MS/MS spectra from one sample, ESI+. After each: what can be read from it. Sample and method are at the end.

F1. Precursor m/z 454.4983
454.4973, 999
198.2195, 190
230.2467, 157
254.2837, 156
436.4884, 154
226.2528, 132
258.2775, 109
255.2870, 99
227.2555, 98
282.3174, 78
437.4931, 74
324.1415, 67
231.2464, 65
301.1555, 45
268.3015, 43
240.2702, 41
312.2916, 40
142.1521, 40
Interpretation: Ion formula probably C30H64NO+. Retention time: 9.2 min.

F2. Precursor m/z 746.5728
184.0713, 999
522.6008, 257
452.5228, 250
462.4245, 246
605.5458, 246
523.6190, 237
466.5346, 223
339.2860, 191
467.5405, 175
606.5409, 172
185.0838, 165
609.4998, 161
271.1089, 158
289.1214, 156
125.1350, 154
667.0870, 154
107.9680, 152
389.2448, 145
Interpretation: Ion formula probably C41H81NO8P+. Retention time: 10.3 min.

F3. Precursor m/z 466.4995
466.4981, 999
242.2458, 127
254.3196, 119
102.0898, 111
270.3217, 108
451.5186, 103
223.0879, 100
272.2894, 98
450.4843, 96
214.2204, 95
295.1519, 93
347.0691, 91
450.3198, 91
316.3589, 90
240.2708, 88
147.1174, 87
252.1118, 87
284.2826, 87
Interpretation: Ion formula probably C31H64NO+. A better scan would help confirm this. Retention time: 12.3 min.

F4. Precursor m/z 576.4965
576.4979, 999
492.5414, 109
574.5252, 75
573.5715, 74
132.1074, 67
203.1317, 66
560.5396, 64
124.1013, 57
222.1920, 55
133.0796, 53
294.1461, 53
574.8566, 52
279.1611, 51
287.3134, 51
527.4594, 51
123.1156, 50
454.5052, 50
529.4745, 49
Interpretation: Ion formula probably C34H67NNaO4+. Another ion of the same compound would help confirm this. Retention time: 10.6 min.

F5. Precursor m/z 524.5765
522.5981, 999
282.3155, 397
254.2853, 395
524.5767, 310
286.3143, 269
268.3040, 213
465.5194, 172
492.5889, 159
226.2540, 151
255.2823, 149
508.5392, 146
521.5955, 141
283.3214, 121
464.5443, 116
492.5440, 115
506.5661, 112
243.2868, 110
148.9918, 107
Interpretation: Ion formula probably C35H74NO+. Some main peaks are unassigned, so the spectrum may be mixed. Retention time: 12.2 min.

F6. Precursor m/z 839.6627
184.0731, 999 (C5H15NO4P+)
778.5993, 104 (C45H83N2O6P+•)
839.6521, 102
146.9828, 98
836.6367, 72
87.9972, 71
186.0733, 68
333.2296, 65 (C16H34N2O3P+)
588.9238, 65
479.2719, 64
62.9762, 62
250.1362, 62
365.8120, 62
312.1790, 61
700.8498, 61
277.1251, 60
128.9483, 59
837.6954, 59
Interpretation: Probably PC O-40:5, C48H88NO7P, as [M+NH4]+. Estimated probability 0.74. Retention time: 7.9 min.

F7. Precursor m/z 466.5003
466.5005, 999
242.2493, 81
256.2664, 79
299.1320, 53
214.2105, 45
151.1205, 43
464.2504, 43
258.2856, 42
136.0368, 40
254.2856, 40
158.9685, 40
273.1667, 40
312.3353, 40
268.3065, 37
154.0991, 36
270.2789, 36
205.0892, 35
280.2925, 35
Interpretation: Ion formula probably C31H64NO+. A better scan would help confirm this. Retention time: 12.5 min.

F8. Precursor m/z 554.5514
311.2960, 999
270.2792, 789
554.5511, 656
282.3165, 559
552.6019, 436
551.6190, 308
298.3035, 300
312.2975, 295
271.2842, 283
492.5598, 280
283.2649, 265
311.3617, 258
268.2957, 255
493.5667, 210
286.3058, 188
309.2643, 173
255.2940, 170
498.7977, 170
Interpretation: Ion formula probably C35H72NO3+. Some main peaks are unassigned, so the spectrum may be mixed. Retention time: 10.1 min.

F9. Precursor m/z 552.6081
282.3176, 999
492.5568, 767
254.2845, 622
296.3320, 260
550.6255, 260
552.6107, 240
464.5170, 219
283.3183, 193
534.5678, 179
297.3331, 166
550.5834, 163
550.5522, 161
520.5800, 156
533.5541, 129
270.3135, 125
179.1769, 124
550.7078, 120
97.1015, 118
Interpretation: Ion formula probably C37H78NO+. Some main peaks are unassigned, so the spectrum may be mixed. Retention time: 12.5 min.

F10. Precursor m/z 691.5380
550.5159, 999 (C35H68NO3+ (C2H8NO4P lost))
551.5242, 338
552.5302, 300
184.0784, 136
298.3169, 124
155.0699, 118 (C8H11O3+)
552.6383, 113
632.1652, 111
522.8046, 109
284.2793, 103
327.2742, 97
548.5012, 97 (C35H66NO3+ (C2H10NO4P lost))
406.8695, 90
561.1521, 90
106.9505, 88
492.8715, 86
577.6772, 86
439.2028, 84
Interpretation: Ion formula probably C37H76N2O7P+. Estimated probability 0.57. Retention time: 13.3 min.

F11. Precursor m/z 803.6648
184.0735, 999 (C5H15NO4P+)
522.5945, 178 (C36H76N+)
523.6010, 121
482.5321, 106 (C32H68NO+)
185.0760, 89
480.5120, 67 (C32H66NO+)
326.3416, 52 (C21H44NO+)
321.2387, 50
620.6030, 47
361.2759, 46
660.5897, 41 (C42H78NO4+ (C3H14NO3P lost))
689.6556, 39
260.0414, 37
357.3723, 37
524.5826, 37
155.1019, 36
125.0031, 34
186.0759, 34
Interpretation: Ion formula probably C45H92N2O7P+. Likely class: Glycerophospholipids. Estimated probability 0.74. Retention time: 9.8 min.

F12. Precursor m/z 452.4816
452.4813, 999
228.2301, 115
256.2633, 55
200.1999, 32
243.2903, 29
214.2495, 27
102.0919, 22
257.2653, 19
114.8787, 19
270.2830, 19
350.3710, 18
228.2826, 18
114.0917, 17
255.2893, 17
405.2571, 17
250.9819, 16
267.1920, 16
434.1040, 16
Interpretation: Ion formula probably C30H62NO+. Retention time: 11.9 min.

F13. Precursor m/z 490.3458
361.1932, 999 (C21H30O3P+ (C8H19N lost))
417.2569, 388 (C25H38O3P+ (C4H11N lost))
362.1983, 291
418.2594, 228
305.1293, 216 (C17H22O3P+ (C12H27N lost))
361.2595, 107
363.2009, 76
306.1302, 63
249.0665, 39
417.3301, 33
473.3178, 32
Interpretation: Ion formula probably C29H49NO3P+. Estimated probability 0.52. Retention time: 9.0 min.
Candidates for C29H45O3P [M+NH4]+, with the chance of each: CC(C)(C)c1ccc(OP(C)(=O)Oc2ccc(C(C)(C)C)cc2C(C)(C)C)c(C(C)(C)C)c1 (0.24); bis(2,4-ditert-butylphenyl) methyl phosphite, COP(Oc1ccc(C(C)(C)C)cc1C(C)(C)C)Oc1ccc(C(C)(C)C)cc1C(C)(C)C (0.07); other (0.69)

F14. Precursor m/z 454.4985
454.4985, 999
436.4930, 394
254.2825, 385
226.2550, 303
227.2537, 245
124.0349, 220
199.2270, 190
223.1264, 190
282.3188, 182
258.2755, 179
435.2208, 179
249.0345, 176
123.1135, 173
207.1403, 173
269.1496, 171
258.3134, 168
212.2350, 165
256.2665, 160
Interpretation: Ion formula probably C30H64NO+. Some main peaks are unassigned, so the spectrum may be mixed. Retention time: 8.8 min.

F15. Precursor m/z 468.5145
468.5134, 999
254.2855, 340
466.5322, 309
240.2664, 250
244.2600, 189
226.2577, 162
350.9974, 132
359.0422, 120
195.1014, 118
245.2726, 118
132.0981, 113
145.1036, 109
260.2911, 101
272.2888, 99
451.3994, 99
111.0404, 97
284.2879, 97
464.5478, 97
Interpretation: Ion formula probably C31H66NO+. Retention time: 12.1 min.

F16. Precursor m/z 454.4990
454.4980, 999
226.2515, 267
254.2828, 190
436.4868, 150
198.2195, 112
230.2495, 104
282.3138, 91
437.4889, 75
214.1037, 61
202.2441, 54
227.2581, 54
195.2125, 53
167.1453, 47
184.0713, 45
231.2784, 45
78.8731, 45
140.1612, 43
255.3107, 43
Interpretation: Ion formula probably C30H64NO+. Retention time: 9.2 min.

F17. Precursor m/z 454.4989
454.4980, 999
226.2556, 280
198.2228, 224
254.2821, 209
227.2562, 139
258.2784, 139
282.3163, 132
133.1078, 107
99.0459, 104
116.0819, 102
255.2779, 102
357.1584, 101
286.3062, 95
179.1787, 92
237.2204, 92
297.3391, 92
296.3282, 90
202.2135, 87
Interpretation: Ion formula probably C30H64NO+. A better scan would help confirm this. Retention time: 8.9 min.

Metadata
Study organism: Pseudomonas aeruginosa group
Acquired on: maXis
Setting: pH 6.5
Health: cystic fibrosis
Material: sputum culture in artificial CF medium
Data set: WinCF pH Experiments
Tags: cystic fibrosis
Accession: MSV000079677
